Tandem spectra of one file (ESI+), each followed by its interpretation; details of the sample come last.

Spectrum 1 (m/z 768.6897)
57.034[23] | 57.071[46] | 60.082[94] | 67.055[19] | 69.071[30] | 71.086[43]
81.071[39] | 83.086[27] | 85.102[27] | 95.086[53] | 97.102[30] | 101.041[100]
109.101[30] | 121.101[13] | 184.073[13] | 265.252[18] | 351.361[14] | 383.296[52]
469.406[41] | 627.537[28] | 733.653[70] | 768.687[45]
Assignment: By mass alone: 121.101 C9H13+, 109.101 C8H13+, 97.102 C7H13+, 95.086 C7H11+, 85.102 C6H13+, 83.086 C6H11+, 81.071 C6H9+, 71.086 C5H11+, 69.071 C5H9+, 67.055 C5H7+, 60.082 C3H10N+, 57.071 C4H9+, 57.034 C3H5O+. RT = 1318 s

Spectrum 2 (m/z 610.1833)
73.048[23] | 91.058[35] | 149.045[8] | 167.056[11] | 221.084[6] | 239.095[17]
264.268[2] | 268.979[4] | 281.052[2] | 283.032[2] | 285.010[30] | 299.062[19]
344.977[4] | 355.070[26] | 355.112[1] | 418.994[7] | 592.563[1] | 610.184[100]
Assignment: Reads as siloxane background ion. Estimated probability 0.95. RT = 1318 s

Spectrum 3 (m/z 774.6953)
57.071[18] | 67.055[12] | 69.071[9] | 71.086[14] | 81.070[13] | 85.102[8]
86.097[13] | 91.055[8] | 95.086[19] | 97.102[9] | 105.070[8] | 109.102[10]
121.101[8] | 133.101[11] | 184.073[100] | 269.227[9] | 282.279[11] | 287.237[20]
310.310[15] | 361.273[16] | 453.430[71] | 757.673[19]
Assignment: Neutral losses: NH3 to 757.673. By mass alone: 133.101 C10H13+, 121.101 C9H13+, 109.102 C8H13+, 105.070 C8H9+, 97.102 C7H13+, 95.086 C7H11+, 91.055 C7H7+, 86.097 C5H12N+, 85.102 C6H13+, 81.070 C6H9+, 71.086 C5H11+, 69.071 C5H9+, 67.055 C5H7+. RT = 1319 s

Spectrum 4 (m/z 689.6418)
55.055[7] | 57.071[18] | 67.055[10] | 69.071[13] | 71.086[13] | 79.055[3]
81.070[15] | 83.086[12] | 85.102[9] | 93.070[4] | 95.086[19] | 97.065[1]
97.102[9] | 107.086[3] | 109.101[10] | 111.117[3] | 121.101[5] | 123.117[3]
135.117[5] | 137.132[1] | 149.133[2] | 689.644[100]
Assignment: Tentative composition C45H85O4+. RT = 1320 s.
Peak assignments: 689.644 precursor; 149.133 C11H17+; 137.132 C10H17+; 135.117 C10H15+; 123.117 C9H15+; 121.101 C9H13+; 111.117 C8H15+; 109.101 C8H13+; 107.086 C8H11+; 97.102 C7H13+; 97.065 C6H9O+; 95.086 C7H11+; 93.070 C7H9+; 85.102 C6H13+; 83.086 C6H11+; 81.070 C6H9+; 79.055 C6H7+; 71.086 C5H11+; 69.071 C5H9+; 67.055 C5H7+; 57.071 C4H9+; 55.055 C4H7+

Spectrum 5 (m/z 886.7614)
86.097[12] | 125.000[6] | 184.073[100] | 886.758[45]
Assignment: Ion C52H105NO7P+, likely [M+H]+ of C52H104NO7P; structure open. Class: Glycerophospholipids. Estimated probability 0.88. RT = 1320 s.
Peak assignments: 886.758 precursor; 125.000 C2H6O4P+; 86.097 C5H12N+

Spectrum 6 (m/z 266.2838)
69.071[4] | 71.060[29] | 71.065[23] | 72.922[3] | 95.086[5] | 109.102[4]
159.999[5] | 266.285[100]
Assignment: Tentative composition C18H36N+. RT = 1320 s

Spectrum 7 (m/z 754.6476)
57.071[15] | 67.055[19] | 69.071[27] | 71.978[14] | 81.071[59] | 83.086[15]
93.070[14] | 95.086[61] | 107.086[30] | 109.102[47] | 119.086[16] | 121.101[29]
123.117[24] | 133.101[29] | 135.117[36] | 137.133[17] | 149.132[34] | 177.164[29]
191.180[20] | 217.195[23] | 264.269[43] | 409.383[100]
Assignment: Candidate ion formulas, none certain: C45H89NO5P+ (92% of fragment height); C52H84NO2+ (92% of fragment height). By mass alone: 149.132 C11H17+, 137.133 C10H17+, 135.117 C10H15+, 133.101 C10H13+, 123.117 C9H15+, 121.101 C9H13+, 119.086 C9H11+, 109.102 C8H13+, 107.086 C8H11+, 95.086 C7H11+, 93.070 C7H9+, 83.086 C6H11+, 81.071 C6H9+, 69.071 C5H9+, 67.055 C5H7+. RT = 1320 s

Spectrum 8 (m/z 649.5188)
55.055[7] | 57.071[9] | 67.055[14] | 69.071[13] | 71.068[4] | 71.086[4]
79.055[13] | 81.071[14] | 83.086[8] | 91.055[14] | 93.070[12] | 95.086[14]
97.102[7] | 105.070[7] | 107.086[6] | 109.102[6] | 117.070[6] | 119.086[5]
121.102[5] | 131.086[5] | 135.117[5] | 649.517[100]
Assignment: Candidate ion formulas, none certain: C43H69O4+ (95% of fragment height). The first would be C43H68O4 as [M+H]+. Assuming C43H69O4+: main product ions: 135.117 C10H15+, 131.086 C10H11+, 121.102 C9H13+, 119.086 C9H11+, 117.070 C9H9+, 109.102 C8H13+, 107.086 C8H11+, 105.070 C8H9+, 97.102 C7H13+, 95.086 C7H11+, 93.070 C7H9+, 91.055 C7H7+, 83.086 C6H11+, 81.071 C6H9+, 79.055 C6H7+, 71.086 C5H11+, 69.071 C5H9+, 67.055 C5H7+, 57.071 C4H9+, 55.055 C4H7+. RT = 1320 s

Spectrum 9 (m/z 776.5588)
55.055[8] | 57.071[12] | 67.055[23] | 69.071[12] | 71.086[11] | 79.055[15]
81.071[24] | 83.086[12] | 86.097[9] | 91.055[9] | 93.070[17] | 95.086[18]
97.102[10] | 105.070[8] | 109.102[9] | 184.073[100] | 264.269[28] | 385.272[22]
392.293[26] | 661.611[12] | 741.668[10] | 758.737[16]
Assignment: Tentative composition C45H79NO7P+. Estimated probability 0.82. RT = 1321 s.
Peak assignments: 392.293 C20H43NO4P+; 385.272 C18H42O6P+; 264.269 C18H34N+; 109.102 C8H13+; 105.070 C8H9+; 97.102 C7H13+; 95.086 C7H11+; 93.070 C7H9+; 91.055 C7H7+; 86.097 C5H12N+; 83.086 C6H11+; 81.071 C6H9+; 79.055 C6H7+; 71.086 C5H11+; 69.071 C5H9+; 67.055 C5H7+; 57.071 C4H9+; 55.055 C4H7+

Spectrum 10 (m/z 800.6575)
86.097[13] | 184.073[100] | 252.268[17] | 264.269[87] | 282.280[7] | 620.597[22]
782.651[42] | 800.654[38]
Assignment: Neutral losses: H2O to 782.651, C6H12O6 to 620.597. By mass alone: 86.097 C5H12N+. RT = 1321 s

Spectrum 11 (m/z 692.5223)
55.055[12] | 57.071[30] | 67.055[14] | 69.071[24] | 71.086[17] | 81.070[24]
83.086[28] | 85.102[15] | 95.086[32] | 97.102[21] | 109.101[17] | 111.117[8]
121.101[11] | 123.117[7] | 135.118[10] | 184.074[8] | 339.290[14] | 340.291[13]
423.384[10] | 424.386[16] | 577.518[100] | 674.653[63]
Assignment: Composition C37H75NO8P+; not identified further. Class: Glycerophospholipids. Estimated probability 1.00. RT = 1322 s.
Peak assignments: 423.384 C27H51O3+; 339.290 C21H39O3+; 135.118 C10H15+; 123.117 C9H15+; 121.101 C9H13+; 111.117 C8H15+; 109.101 C8H13+; 97.102 C7H13+; 95.086 C7H11+; 85.102 C6H13+; 83.086 C6H11+; 81.070 C6H9+; 71.086 C5H11+; 69.071 C5H9+; 67.055 C5H7+; 57.071 C4H9+; 55.055 C4H7+

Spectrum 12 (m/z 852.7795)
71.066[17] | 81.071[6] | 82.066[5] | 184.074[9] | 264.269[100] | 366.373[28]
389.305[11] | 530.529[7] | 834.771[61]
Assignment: Neutral losses: H2O to 834.771. By mass alone: 81.071 C6H9+. RT = 1322 s

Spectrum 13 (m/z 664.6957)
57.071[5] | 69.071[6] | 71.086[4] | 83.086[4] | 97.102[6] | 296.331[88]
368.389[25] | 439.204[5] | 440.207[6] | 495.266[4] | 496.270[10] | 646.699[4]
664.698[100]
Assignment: Tentative composition C44H90NO2+. Estimated probability 0.79. RT = 1325 s.
Peak assignments: 664.698 precursor; 368.389 C24H50NO+; 296.331 C20H42N+; 97.102 C7H13+; 83.086 C6H11+; 71.086 C5H11+; 69.071 C5H9+; 57.071 C4H9+

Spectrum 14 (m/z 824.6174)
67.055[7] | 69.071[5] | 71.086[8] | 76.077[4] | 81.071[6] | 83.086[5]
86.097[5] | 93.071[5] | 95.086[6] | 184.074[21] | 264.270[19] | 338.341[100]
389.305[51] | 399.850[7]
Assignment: Composition C47H87NO8P+; not identified further. RT = 1325 s

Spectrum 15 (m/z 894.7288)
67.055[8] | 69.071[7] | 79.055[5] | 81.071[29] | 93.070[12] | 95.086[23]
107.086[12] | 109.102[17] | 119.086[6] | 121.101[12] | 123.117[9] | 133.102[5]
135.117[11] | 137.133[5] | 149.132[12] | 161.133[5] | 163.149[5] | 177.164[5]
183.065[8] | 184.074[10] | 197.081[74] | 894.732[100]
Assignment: By mass alone: 163.149 C12H19+, 161.133 C12H17+, 149.132 C11H17+, 137.133 C10H17+, 135.117 C10H15+, 133.102 C10H13+, 123.117 C9H15+, 121.101 C9H13+, 119.086 C9H11+, 109.102 C8H13+, 107.086 C8H11+, 95.086 C7H11+, 93.070 C7H9+, 81.071 C6H9+, 79.055 C6H7+, 69.071 C5H9+, 67.055 C5H7+. RT = 1326 s

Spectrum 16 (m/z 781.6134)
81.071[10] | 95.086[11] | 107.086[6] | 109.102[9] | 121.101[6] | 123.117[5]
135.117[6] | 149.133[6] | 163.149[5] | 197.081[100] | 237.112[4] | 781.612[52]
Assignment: By mass alone: 149.133 C11H17+, 135.117 C10H15+, 121.101 C9H13+, 109.102 C8H13+, 107.086 C8H11+, 95.086 C7H11+, 81.071 C6H9+. RT = 1326 s

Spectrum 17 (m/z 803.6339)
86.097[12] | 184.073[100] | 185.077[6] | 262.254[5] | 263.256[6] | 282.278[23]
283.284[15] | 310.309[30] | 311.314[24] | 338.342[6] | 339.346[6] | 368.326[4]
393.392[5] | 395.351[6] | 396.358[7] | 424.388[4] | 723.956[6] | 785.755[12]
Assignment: Tentative composition C45H89NO8P+. What was isolated is the M+1 isotope of that ion. Estimated probability 0.69. RT = 1327 s

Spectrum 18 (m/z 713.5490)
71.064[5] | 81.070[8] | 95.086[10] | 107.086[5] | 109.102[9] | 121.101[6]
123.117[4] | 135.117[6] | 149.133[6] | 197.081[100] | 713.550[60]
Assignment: Tentative composition C48H73O4+. Estimated probability 0.55. RT = 1327 s.
Peak assignments: 713.550 precursor; 197.081 C10H13O4+; 149.133 C11H17+; 135.117 C10H15+; 123.117 C9H15+; 121.101 C9H13+; 109.102 C8H13+; 107.086 C8H11+; 95.086 C7H11+; 81.070 C6H9+

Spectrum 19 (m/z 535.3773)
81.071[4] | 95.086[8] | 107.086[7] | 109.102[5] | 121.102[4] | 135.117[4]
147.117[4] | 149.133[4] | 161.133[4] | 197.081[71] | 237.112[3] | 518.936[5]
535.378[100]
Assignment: Tentative composition C35H51O4+. Estimated probability 0.59. RT = 1327 s.
Peak assignments: 535.378 precursor; 197.081 C10H13O4+; 161.133 C12H17+; 149.133 C11H17+; 147.117 C11H15+; 135.117 C10H15+; 121.102 C9H13+; 109.102 C8H13+; 107.086 C8H11+; 95.086 C7H11+; 81.071 C6H9+

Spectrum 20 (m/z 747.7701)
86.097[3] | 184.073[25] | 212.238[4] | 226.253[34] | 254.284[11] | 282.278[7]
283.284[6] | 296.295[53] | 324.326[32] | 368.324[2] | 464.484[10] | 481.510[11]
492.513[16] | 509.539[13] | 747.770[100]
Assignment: Candidate ion formulas, none certain: C49H99N2O2+ (53% of fragment height). By mass alone: 86.097 C5H12N+. RT = 1328 s

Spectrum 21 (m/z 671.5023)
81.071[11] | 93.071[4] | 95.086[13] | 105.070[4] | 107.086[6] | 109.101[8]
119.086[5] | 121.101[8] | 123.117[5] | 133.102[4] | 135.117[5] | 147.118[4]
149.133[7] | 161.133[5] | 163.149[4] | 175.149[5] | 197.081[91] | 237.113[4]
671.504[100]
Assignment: Candidate ion formulas, none certain: C45H67O4+ (100% of fragment height). The first would be C45H66O4 as [M+H]+. Assuming C45H67O4+: assigned ions: 237.113 C13H17O4+, 197.081 C10H13O4+, 175.149 C13H19+, 163.149 C12H19+, 161.133 C12H17+, 149.133 C11H17+, 147.118 C11H15+, 135.117 C10H15+, 133.102 C10H13+, 123.117 C9H15+, 121.101 C9H13+, 119.086 C9H11+, 109.101 C8H13+, 107.086 C8H11+, 105.070 C8H9+, 95.086 C7H11+, 93.071 C7H9+, 81.071 C6H9+. RT = 1328 s

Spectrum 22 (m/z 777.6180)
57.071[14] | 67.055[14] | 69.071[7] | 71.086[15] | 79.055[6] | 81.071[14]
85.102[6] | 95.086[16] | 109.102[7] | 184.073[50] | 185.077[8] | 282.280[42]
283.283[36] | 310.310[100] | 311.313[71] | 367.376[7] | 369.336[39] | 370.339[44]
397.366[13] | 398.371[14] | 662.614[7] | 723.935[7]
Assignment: By mass alone: 109.102 C8H13+, 95.086 C7H11+, 85.102 C6H13+, 81.071 C6H9+, 79.055 C6H7+, 71.086 C5H11+, 69.071 C5H9+, 67.055 C5H7+, 57.071 C4H9+. RT = 1330 s

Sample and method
Species: Mus musculus
MS platform: Q Exactive
Extract: chloroform lipid extract, 3x diluted
Method: reverse phase LC, Q Exactive, positive mode
Genotype: wild type
Material: whole brain
Title: MetaboLights MTBLS378 - GNPS FDR-controlled metabolite annotation for high-resolution imaging mass spectrometry imaging MS (LC-MS assay)
Tags: GNPS Metabolomics MetaboLights
